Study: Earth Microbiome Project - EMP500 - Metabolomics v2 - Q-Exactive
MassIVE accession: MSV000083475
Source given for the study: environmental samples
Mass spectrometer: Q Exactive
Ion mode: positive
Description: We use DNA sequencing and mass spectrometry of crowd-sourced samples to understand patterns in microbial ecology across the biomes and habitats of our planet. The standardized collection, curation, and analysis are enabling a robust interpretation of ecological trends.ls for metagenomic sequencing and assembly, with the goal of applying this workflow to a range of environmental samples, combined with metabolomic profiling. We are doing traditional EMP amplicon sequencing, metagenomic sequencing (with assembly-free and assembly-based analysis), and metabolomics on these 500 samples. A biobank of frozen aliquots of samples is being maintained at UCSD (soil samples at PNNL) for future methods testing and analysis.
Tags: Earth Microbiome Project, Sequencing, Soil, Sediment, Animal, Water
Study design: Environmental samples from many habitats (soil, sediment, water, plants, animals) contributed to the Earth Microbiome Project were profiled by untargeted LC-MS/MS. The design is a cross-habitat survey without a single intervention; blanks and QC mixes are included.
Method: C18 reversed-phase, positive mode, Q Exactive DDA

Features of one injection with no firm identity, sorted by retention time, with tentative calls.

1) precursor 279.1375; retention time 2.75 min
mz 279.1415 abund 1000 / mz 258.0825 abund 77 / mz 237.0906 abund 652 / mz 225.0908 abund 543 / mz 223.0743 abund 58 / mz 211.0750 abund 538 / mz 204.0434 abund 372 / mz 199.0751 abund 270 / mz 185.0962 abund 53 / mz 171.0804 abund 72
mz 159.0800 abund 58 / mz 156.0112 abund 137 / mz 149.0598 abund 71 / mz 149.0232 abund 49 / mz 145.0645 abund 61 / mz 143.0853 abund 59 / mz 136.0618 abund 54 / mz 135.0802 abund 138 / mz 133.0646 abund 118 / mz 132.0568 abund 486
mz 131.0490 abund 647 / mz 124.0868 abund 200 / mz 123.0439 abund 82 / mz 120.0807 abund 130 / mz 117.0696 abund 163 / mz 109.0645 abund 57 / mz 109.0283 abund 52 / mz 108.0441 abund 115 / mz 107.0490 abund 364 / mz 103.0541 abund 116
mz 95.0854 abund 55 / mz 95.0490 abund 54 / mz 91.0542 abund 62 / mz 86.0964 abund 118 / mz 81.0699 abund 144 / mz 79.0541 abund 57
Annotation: Losses from the precursor: C3H6 to 237.0906, C5H8 to 211.0750. By mass alone: 159.0800 C11H11O+, 143.0853 C11H11+, 136.0618 C5H6N5+, 135.0802 C9H11O+, 124.0868 C6H10N3+, 123.0439 C7H7O2+, 120.0807 C8H10N+, 117.0696 C9H9+, 109.0645 C7H9O+, 109.0283 C6H5O2+, 107.0490 C7H7O+, 103.0541 C8H7+, 95.0854 C7H11+, 95.0490 C6H7O+, 91.0542 C7H7+, 86.0964 C5H12N+, 81.0699 C6H9+, 79.0541 C6H7+.

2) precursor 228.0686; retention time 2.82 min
mz 228.0685 abund 1000 = precursor / mz 196.1443 abund 109 / mz 186.1489 abund 20 / mz 185.0623 abund 31 = C9H13O2S+ / mz 168.1380 abund 61 / mz 168.1130 abund 124 / mz 167.0522 abund 103 = C9H11OS+ / mz 157.0675 abund 82 = C8H13OS+ / mz 151.0751 abund 65 = C9H11O2+ / mz 149.0424 abund 21 = C9H9S+
mz 143.0163 abund 73 = C6H7O2S+ / mz 139.0574 abund 269 = C8H11S+ / mz 133.0647 abund 84 = C9H9O+ / mz 131.0158 abund 62 = C5H7O2S+ / mz 125.0417 abund 145 = C7H9S+ / mz 125.0053 abund 79 = C6H5OS+ / mz 123.0801 abund 145 = C8H11O+ / mz 115.0211 abund 53 = C5H7OS+ / mz 111.0262 abund 81 = C6H7S+ / mz 109.0646 abund 66 = C7H9O+
mz 109.0283 abund 23 = C6H5O2+ / mz 107.0852 abund 42 = C8H11+ / mz 105.0698 abund 349 = C8H9+ / mz 99.0262 abund 40 = C5H7S+ / mz 98.0962 abund 37 = C6H12N+ / mz 97.0105 abund 219 = C5H5S+ / mz 95.0854 abund 73 = C7H11+ / mz 95.0487 abund 28 = C6H7O+ / mz 93.0698 abund 34 = C7H9+ / mz 91.0542 abund 34 = C7H7+
mz 81.0698 abund 40 = C6H9+ / mz 79.0544 abund 120 = C6H7+ / mz 70.0654 abund 33 = C4H8N+ / mz 67.0544 abund 30 = C5H7+ / mz 60.0560 abund 35 / mz 55.0547 abund 21 = C4H7+
Annotation: Ion formula probably C10H14NO3S+. Estimated probability 0.76.

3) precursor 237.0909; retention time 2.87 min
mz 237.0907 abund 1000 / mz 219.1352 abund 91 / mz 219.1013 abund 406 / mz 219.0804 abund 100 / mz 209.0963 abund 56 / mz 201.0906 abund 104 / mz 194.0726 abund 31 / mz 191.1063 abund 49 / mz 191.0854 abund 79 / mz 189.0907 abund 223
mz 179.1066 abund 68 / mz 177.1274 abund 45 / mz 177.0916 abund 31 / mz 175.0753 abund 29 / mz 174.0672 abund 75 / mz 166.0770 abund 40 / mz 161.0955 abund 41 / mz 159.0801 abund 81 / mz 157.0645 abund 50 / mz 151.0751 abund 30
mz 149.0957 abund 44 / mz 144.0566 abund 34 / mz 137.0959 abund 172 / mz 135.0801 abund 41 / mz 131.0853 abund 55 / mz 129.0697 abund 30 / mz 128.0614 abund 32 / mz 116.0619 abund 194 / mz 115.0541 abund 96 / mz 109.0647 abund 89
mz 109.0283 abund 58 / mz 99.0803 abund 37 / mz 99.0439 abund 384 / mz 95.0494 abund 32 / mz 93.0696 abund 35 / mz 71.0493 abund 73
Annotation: Ion formula probably C16H13O2+.

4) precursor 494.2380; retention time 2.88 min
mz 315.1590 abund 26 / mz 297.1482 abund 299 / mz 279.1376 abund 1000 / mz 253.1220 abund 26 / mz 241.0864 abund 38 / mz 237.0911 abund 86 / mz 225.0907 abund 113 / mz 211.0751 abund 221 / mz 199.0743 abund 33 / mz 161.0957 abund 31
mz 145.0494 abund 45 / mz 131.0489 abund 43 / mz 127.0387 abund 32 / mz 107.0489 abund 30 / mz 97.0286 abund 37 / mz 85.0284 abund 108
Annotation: C25H36NO9+; most likely C25H32O9 as [M+NH4]+. No structure assigned. Much of the strong signal is not assigned to this ion.

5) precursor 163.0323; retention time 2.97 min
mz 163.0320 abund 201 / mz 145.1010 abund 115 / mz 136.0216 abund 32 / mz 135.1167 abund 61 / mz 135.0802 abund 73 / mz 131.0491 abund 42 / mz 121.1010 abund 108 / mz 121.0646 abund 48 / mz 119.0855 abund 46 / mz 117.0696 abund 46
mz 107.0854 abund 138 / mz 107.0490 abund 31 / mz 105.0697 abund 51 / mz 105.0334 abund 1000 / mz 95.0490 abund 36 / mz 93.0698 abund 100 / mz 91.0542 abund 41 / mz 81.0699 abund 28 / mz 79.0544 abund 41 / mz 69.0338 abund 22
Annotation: Ion formula probably C8H7N2S+. This ion alone may not settle the call. Much of the strong signal is not assigned to this ion.

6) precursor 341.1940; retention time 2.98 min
mz 341.1927 abund 1000 = precursor / mz 323.1836 abund 46 / mz 313.1423 abund 16 / mz 305.1370 abund 17 / mz 291.0993 abund 17 / mz 283.1507 abund 137 = C13H24NaO5+ / mz 267.1560 abund 247 = C13H24NaO4+ / mz 267.1201 abund 83 = C12H20NaO5+ / mz 260.1267 abund 19 / mz 239.1251 abund 41 = C11H20NaO4+
mz 225.1094 abund 733 = C10H18NaO4+ / mz 191.0688 abund 17 / mz 165.0900 abund 18 / mz 137.0595 abund 33 = C8H9O2+ / mz 135.0797 abund 23 / mz 124.0490 abund 16 / mz 123.0801 abund 17 / mz 105.0699 abund 17 / mz 99.0438 abund 41 = C5H7O2+ / mz 95.0854 abund 16
mz 95.0487 abund 20 / mz 85.0646 abund 17 / mz 69.0337 abund 17 / mz 60.0560 abund 15
Annotation: C16H30NaO6+; most likely C16H30O6 as [M+Na]+. No structure assigned. Estimated probability 0.79.

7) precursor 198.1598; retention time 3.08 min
mz 198.1599 abund 306 = precursor / mz 155.0703 abund 21 / mz 140.0466 abund 97 / mz 139.1115 abund 512 = C9H15O+ / mz 93.0698 abund 24 / mz 83.0492 abund 46 = C5H7O+ / mz 60.0560 abund 1000
Annotation: C10H20N3O+; most likely C10H19N3O as [M+H]+. No structure assigned. Estimated probability 0.75.

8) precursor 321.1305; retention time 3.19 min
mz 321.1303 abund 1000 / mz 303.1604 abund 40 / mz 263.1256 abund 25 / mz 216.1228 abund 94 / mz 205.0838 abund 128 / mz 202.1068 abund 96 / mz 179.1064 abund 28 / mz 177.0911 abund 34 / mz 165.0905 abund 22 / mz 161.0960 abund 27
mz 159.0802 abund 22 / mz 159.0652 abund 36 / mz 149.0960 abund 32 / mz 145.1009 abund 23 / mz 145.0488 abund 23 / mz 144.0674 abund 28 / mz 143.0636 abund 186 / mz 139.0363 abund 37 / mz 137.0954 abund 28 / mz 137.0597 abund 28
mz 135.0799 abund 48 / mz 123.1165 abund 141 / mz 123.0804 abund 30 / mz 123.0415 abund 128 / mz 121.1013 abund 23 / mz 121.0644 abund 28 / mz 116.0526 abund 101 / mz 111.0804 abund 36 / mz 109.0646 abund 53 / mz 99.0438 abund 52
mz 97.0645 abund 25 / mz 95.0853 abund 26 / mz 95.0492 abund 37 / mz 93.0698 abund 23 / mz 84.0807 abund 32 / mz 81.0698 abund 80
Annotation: By mass alone: 159.0652 C7H11O4+, 149.0960 C10H13O+, 145.1009 C11H13+, 137.0597 C8H9O2+, 135.0799 C9H11O+, 123.1165 C9H15+, 123.0804 C8H11O+, 121.1013 C9H13+, 121.0644 C8H9O+, 111.0804 C7H11O+, 109.0646 C7H9O+, 99.0438 C5H7O2+, 97.0645 C6H9O+, 95.0853 C7H11+, 95.0492 C6H7O+, 93.0698 C7H9+, 84.0807 C5H10N+, 81.0698 C6H9+.
